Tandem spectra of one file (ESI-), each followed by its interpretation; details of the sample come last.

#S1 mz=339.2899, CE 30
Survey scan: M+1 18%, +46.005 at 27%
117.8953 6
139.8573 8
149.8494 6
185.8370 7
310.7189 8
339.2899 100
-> Ion formula probably C21H39O3-. This scan alone may not settle the call. RT 885 s.

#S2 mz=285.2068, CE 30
59.0140 76 C2H3O2-
139.9364 26
267.1972 41 C16H27O3- loss of H2O
276.2347 28
285.2073 100 C16H29O4- precursor
-> Likely formula C16H30O4 ([M-H]-, ion C16H29O4-). Confidence 0.82. The spectrum may be mixed. RT 885 s.

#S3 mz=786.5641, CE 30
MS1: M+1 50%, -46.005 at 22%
168.0432 4 C4H11NO4P-
267.2333 4 C17H31O2-
281.2087 4
281.2484 100 C18H33O2-
282.2519 43
283.2561 14
295.2645 18 C19H35O2-
296.2678 22
297.2701 8
786.5757 18
-> Ion formula probably C43H81NO9P-. Likely class: Glycerophospholipids. This ion alone may not settle the call. Confidence 0.89. RT 884 s.

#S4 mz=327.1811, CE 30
59.0139 100 C2H3O2-
87.0092 34 C3H3O3-
113.0613 36 C6H9O2-
220.9260 30
238.9098 28
247.1602 28
296.7444 25
309.2509 29
-> Ion formula probably C17H27O6-. This scan alone may not settle the call. Confidence 0.90. The spectrum may be mixed. RT 885 s.

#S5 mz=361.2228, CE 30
59.0137 100 C2H3O2-
65.9221 18
97.0661 17 C6H9O-
97.1149 18
113.0614 18 C6H9O2-
176.9642 15
-> Ion formula probably C18H33O7-. Confidence 0.85. The spectrum may be mixed. RT 885 s.

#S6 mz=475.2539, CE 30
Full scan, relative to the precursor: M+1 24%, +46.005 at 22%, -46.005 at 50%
57.0348 36 C3H5O-
59.0139 100 C2H3O2-
113.0606 32 C6H9O2-
178.9540 28
244.9752 75
259.7896 33
-> Ion formula probably C23H39O10-. This scan alone may not settle the call. Confidence 0.83. RT 885 s.

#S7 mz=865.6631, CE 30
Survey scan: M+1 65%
168.0431 60 C4H11NO4P-
178.9744 7 C4H4O6P-
791.6293 100 C43H88N2O8P- loss of C3H6O2
792.6421 9
-> Tentatively the lipid SM 39:0;O4 (C44H91N2O8P, [M+CH3COO]-). Confidence 0.75. RT 884 s.

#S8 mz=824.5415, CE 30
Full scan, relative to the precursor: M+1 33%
95.0159 10
193.9909 10
267.2328 100 C17H31O2-
267.2653 10
295.2665 33
313.8122 10
349.1853 10
629.5735 10 C38H77O6-
640.3865 9
704.5295 13
742.5399 27 C41H77NO8P- loss of C2H3NaO2
-> [M-H+HCOONa]- of C42H80NO8P; a weak lead is CCCCCCCCC=CCCCCCCCC(=O)OCC(COP(=O)(O)OCCNC)OC(=O)CCCCCCCC=CCCCCCCCC or something close to it. This ion alone may not settle the call. Confidence 0.68. RT 885 s.

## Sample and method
Acquired on: Thermo Orbitrap ID-X Tribrid
Study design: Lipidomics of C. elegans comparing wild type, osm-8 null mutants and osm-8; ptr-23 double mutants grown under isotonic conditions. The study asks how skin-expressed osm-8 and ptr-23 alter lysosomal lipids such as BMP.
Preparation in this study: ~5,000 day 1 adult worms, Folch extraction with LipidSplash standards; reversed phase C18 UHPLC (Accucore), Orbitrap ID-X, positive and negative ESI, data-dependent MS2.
This injection: method: negative mode lipidomics, C18; run type: pooled QC; chromatography: Reversed phase; Thermo Accucore Vanquish C18+ UHPLC (100 x 2.1mm, 1.5um); material: Worms
Data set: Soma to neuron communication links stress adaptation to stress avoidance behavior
